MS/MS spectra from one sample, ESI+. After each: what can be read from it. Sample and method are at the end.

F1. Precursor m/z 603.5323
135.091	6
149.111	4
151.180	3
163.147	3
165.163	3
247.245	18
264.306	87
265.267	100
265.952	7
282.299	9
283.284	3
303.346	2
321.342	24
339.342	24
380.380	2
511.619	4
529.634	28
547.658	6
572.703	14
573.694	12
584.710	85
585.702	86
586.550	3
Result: Ion formula C39H71O4+; adduct and structure open. This scan alone may not settle the call. Much of the strong signal is not assigned to this ion. tR 3740 s.

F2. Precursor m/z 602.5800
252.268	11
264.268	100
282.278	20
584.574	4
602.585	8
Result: Tentatively the lipid Cer 40:2;O2 (C40H77NO3, [M+H-H2O]+). (p = 0.68). tR 3746 s.

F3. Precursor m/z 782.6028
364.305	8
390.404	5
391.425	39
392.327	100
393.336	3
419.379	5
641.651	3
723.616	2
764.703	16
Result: Ion formula C45H85NO7P+; adduct and structure open. This scan alone may not settle the call. (p = 0.98). tR 3749 s.

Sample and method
Sample origin: Homo sapiens
Mass spectrometer: LTQ Orbitrap Velos
Study design: Primary human airway epithelial cells were infected with icMERS-CoV or mock-infected and collected over a time course (0 to 48 h) for lipidomics. The design allows comparison of infected versus mock cells at matched time points.
Material: primary human airway epithelial cells
Time: 48 h
Extract: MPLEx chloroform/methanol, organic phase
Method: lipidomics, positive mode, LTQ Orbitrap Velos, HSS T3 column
Treatment: mock infection
Project: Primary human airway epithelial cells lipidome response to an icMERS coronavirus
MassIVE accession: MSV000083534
